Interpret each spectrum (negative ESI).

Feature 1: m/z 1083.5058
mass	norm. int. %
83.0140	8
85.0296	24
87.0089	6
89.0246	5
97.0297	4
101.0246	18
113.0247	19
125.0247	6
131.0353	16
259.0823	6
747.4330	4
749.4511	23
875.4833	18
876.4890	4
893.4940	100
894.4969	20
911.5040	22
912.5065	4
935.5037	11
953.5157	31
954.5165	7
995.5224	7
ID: By mass alone: 131.0353 C5H7O4-, 125.0247 C6H5O3-, 113.0247 C5H5O3-, 101.0246 C4H5O3-, 87.0089 C3H3O3-, 85.0296 C4H5O2-, 83.0140 C4H3O2-. Often a marker: 113.0247 (hexuronic acid or hexose fragment); isomers are possible. Energy setting: 27.5.

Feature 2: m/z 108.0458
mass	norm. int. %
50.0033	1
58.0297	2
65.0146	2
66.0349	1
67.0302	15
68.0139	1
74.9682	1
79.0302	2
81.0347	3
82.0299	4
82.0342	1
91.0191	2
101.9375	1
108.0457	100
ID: Likely formula C6H7NO ([M-H]-, ion C6H6NO-). Energy setting: 27.5.

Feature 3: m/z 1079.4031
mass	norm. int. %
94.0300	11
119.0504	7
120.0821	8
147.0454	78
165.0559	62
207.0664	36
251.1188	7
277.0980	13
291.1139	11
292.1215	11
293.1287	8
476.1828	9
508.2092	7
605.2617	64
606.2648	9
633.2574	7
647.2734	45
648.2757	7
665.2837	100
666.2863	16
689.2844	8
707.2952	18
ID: By mass alone: 120.0821 C8H10N-, 94.0300 C5H4NO-. Energy setting: 27.5.

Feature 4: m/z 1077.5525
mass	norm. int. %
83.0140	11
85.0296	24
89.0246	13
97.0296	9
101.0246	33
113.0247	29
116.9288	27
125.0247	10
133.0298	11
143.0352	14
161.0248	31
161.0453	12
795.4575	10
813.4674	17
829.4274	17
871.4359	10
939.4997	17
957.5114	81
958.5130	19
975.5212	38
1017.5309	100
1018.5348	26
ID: By mass alone: 143.0352 C6H7O4-, 125.0247 C6H5O3-, 113.0247 C5H5O3-, 101.0246 C4H5O3-, 97.0296 C5H5O2-, 89.0246 C3H5O3-, 85.0296 C4H5O2-, 83.0140 C4H3O2-. Often a marker: 113.0247 (hexuronic acid or hexose fragment); isomers are possible. Energy setting: 27.5.

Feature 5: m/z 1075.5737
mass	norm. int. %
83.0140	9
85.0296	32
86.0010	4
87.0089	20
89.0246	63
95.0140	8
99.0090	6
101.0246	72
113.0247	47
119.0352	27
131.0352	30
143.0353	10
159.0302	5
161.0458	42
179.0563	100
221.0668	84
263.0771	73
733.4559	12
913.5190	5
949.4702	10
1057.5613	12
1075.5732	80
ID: By mass alone: 161.0458 C6H9O5-, 159.0302 C6H7O5-, 143.0353 C6H7O4-, 131.0352 C5H7O4-, 119.0352 C4H7O4-, 113.0247 C5H5O3-, 101.0246 C4H5O3-, 99.0090 C4H3O3-, 95.0140 C5H3O2-, 89.0246 C3H5O3-, 87.0089 C3H3O3-, 85.0296 C4H5O2-, 83.0140 C4H3O2-. Often a marker: 161.0458 (hexose fragment), 113.0247 (hexuronic acid or hexose fragment), 89.0246 (lactate); isomers are possible. Energy setting: 27.5.

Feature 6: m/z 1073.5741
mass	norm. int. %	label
83.0140	1
85.0296	5	C4H5O2-
87.0089	2
89.0246	1
93.0347	1
97.0295	1
101.0245	3
113.0246	2
117.0349	23	C8H5O-
119.0505	71	C8H7O-
120.0539	2
121.0298	2
125.0245	1
127.0403	1
145.0298	52	C9H5O2-
146.0331	2
163.0403	51	C9H7O3-
164.0438	2
211.0767	1
909.5217	1
1073.5730	100	precursor
ID: Tentative composition C63H81N2O13-. Energy setting: 27.5.

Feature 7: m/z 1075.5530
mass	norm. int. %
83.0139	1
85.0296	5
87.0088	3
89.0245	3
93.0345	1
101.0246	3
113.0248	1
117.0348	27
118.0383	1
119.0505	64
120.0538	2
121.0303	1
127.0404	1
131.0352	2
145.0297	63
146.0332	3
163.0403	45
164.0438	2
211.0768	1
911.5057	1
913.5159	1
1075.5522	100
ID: By mass alone: 101.0246 C4H5O3-, 85.0296 C4H5O2-. Energy setting: 27.5.

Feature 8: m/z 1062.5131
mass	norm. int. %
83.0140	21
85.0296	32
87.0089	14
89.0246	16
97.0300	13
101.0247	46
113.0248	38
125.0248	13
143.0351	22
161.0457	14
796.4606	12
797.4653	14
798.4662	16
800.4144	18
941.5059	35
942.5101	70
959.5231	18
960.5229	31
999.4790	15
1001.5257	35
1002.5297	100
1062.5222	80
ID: By mass alone: 161.0457 C6H9O5-, 143.0351 C6H7O4-, 125.0248 C6H5O3-, 113.0248 C5H5O3-, 101.0247 C4H5O3-, 97.0300 C5H5O2-, 89.0246 C3H5O3-, 87.0089 C3H3O3-, 85.0296 C4H5O2-, 83.0140 C4H3O2-. Often a marker: 113.0248 (hexuronic acid or hexose fragment), 89.0246 (lactate); isomers are possible. Energy setting: 27.5.

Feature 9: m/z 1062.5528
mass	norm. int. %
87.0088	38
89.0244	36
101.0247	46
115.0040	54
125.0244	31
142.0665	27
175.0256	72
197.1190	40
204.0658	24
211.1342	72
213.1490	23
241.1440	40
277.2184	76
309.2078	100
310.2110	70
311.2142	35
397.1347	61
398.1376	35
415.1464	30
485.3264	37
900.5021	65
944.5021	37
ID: Precursor loses C6H10O5 to 900.5021. By mass alone: 142.0665 C10H8N-, 125.0244 C6H5O3-, 115.0040 C4H3O4-, 101.0247 C4H5O3-, 89.0244 C3H5O3-, 87.0088 C3H3O3-. Often a marker: 89.0244 (lactate); isomers are possible. Energy setting: 27.5.

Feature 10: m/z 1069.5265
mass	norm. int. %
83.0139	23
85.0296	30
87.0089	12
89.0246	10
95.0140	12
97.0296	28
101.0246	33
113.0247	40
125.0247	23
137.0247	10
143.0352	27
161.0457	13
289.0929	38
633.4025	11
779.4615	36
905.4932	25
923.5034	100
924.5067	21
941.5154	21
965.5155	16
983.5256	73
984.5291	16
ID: By mass alone: 161.0457 C6H9O5-, 143.0352 C6H7O4-, 125.0247 C6H5O3-, 113.0247 C5H5O3-, 101.0246 C4H5O3-, 97.0296 C5H5O2-, 95.0140 C5H3O2-, 89.0246 C3H5O3-, 87.0089 C3H3O3-, 85.0296 C4H5O2-, 83.0139 C4H3O2-. Often a marker: 113.0247 (hexuronic acid or hexose fragment); isomers are possible. Energy setting: 27.5.

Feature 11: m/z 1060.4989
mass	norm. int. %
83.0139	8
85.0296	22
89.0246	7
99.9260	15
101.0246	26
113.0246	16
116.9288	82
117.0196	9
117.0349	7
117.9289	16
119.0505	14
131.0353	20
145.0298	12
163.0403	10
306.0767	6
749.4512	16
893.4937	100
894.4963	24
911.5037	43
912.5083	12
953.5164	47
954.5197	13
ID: By mass alone: 131.0353 C5H7O4-, 117.0196 C4H5O4-, 113.0246 C5H5O3-, 101.0246 C4H5O3-, 89.0246 C3H5O3-, 85.0296 C4H5O2-, 83.0139 C4H3O2-. Often a marker: 113.0246 (hexuronic acid or hexose fragment); isomers are possible. Energy setting: 27.5.

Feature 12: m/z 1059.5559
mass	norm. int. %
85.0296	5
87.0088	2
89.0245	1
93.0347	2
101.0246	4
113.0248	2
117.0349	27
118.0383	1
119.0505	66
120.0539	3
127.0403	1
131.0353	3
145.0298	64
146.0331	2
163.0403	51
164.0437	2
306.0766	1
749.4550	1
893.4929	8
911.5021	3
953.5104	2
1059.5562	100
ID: By mass alone: 101.0246 C4H5O3-, 85.0296 C4H5O2-. Energy setting: 27.5.

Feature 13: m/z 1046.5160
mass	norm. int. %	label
83.0141	26	C4H3O2-
85.0295	51	C4H5O2-
89.0244	24	C3H5O3-
97.0296	20	C5H5O2-
101.0246	46	C4H5O3-
113.0248	45	C5H5O3-
125.0245	20	C6H5O3-
143.0355	36	C6H7O4-
161.0457	18	C6H9O5-
289.0930	19	C12H17O8-
306.0776	19	C18H12NO4-
780.4597	16	C34H70NO18-
781.4668	22
782.4612	28	C45H66O11-•
914.5242	22	C47H78O17-•
924.5074	17	C48H76O17-•
925.5116	54
926.5133	100	C47H76NO17-
942.5228	17	C48H78O18-•
943.5234	49
944.5255	65	C47H78NO18-
986.5372	16
ID: Tentative composition C50H80NO22-. Energy setting: 27.5.

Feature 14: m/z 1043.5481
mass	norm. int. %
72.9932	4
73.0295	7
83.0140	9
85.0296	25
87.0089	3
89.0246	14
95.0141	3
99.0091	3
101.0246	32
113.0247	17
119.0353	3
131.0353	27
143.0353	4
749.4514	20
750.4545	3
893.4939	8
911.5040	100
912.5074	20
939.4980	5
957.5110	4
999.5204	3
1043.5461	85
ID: By mass alone: 131.0353 C5H7O4-, 113.0247 C5H5O3-, 101.0246 C4H5O3-, 89.0246 C3H5O3-, 85.0296 C4H5O2-, 83.0140 C4H3O2-, 73.0295 C3H5O2-. Often a marker: 113.0247 (hexuronic acid or hexose fragment); isomers are possible. Energy setting: 27.5.

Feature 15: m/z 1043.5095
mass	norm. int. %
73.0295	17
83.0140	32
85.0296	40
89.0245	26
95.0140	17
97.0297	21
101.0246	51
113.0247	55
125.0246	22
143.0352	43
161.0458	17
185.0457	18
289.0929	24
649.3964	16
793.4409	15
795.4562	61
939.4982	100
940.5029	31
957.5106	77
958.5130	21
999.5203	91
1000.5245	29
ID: Precursor loses CO2 to 999.5203, C3H2O3 to 957.5106. By mass alone: 161.0458 C6H9O5-, 143.0352 C6H7O4-, 125.0246 C6H5O3-, 113.0247 C5H5O3-, 101.0246 C4H5O3-, 97.0297 C5H5O2-, 95.0140 C5H3O2-, 89.0245 C3H5O3-, 85.0296 C4H5O2-, 83.0140 C4H3O2-, 73.0295 C3H5O2-. Often a marker: 161.0458 (hexose fragment), 113.0247 (hexuronic acid or hexose fragment), 89.0245 (lactate); isomers are possible. Energy setting: 27.5.

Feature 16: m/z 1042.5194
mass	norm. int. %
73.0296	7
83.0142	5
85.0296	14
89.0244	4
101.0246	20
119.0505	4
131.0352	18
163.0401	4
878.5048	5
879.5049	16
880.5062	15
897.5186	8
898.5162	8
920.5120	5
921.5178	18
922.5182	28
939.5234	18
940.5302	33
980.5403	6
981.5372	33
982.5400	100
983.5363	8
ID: By mass alone: 131.0352 C5H7O4-, 101.0246 C4H5O3-, 85.0296 C4H5O2-, 73.0296 C3H5O2-. Energy setting: 27.5.

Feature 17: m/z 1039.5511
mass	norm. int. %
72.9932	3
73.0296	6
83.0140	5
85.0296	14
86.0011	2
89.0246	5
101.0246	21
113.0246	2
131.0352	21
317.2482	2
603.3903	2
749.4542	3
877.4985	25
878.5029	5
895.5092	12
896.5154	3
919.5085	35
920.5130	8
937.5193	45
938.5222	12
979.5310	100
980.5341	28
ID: Precursor loses C2H4O2 to 979.5310, C6H10O5 to 877.4985. By mass alone: 131.0352 C5H7O4-, 101.0246 C4H5O3-, 85.0296 C4H5O2-, 73.0296 C3H5O2-. Energy setting: 27.5.

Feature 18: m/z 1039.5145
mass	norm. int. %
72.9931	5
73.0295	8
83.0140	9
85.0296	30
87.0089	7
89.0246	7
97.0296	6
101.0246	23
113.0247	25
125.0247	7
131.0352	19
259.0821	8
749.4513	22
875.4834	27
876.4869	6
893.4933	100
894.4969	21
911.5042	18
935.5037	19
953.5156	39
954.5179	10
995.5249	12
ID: Precursor loses CO2 to 995.5249, C3H2O3 to 953.5156. By mass alone: 131.0352 C5H7O4-, 125.0247 C6H5O3-, 113.0247 C5H5O3-, 101.0246 C4H5O3-, 97.0296 C5H5O2-, 89.0246 C3H5O3-, 87.0089 C3H3O3-, 85.0296 C4H5O2-, 83.0140 C4H3O2-, 73.0295 C3H5O2-, 72.9931 C2HO3-. Often a marker: 113.0247 (hexuronic acid or hexose fragment); isomers are possible. Energy setting: 27.5.

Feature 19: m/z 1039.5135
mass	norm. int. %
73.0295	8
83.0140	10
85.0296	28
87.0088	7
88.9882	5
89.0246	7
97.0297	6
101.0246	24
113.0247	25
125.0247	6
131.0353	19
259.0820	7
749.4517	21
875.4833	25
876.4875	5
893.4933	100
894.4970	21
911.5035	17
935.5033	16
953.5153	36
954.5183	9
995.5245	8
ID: Precursor loses C3H2O3 to 953.5153. By mass alone: 131.0353 C5H7O4-, 125.0247 C6H5O3-, 113.0247 C5H5O3-, 101.0246 C4H5O3-, 97.0297 C5H5O2-, 89.0246 C3H5O3-, 87.0088 C3H3O3-, 85.0296 C4H5O2-, 83.0140 C4H3O2-, 73.0295 C3H5O2-. Often a marker: 113.0247 (hexuronic acid or hexose fragment); isomers are possible. Energy setting: 27.5.

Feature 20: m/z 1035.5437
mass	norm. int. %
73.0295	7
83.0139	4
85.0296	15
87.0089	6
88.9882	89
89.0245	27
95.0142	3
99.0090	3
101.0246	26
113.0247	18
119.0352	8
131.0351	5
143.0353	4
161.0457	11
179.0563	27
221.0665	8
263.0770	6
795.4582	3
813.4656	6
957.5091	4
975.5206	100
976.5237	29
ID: By mass alone: 161.0457 C6H9O5-, 119.0352 C4H7O4-, 113.0247 C5H5O3-, 101.0246 C4H5O3-, 89.0245 C3H5O3-, 87.0089 C3H3O3-, 85.0296 C4H5O2-, 73.0295 C3H5O2-. Often a marker: 113.0247 (hexuronic acid or hexose fragment), 89.0245 (lactate); isomers are possible. Energy setting: 27.5.

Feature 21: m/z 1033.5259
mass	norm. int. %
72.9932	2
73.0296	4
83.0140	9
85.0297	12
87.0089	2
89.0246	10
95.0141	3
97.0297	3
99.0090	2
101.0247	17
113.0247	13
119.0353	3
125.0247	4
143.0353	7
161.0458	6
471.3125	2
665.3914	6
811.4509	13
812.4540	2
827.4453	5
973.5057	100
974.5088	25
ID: Precursor loses C2H4O2 to 973.5057. By mass alone: 161.0458 C6H9O5-, 143.0353 C6H7O4-, 113.0247 C5H5O3-, 101.0247 C4H5O3-, 89.0246 C3H5O3-, 85.0297 C4H5O2-, 83.0140 C4H3O2-. Energy setting: 27.5.

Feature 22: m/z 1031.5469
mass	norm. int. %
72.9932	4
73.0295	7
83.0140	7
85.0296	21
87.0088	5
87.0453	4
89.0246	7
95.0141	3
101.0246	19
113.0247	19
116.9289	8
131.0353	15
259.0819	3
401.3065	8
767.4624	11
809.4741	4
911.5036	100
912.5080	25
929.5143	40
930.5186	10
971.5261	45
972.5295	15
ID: Precursor loses C2H4O2 to 971.5261. By mass alone: 131.0353 C5H7O4-, 113.0247 C5H5O3-, 101.0246 C4H5O3-, 89.0246 C3H5O3-, 85.0296 C4H5O2-, 83.0140 C4H3O2-, 73.0295 C3H5O2-. Often a marker: 113.0247 (hexuronic acid or hexose fragment); isomers are possible. Energy setting: 27.5.

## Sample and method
Study organism: Ziziphus jujuba
Acquired on: Q Exactive
Title: Reference metabolome of Ziziphus jujuba, several tissues, redundant spectra removed
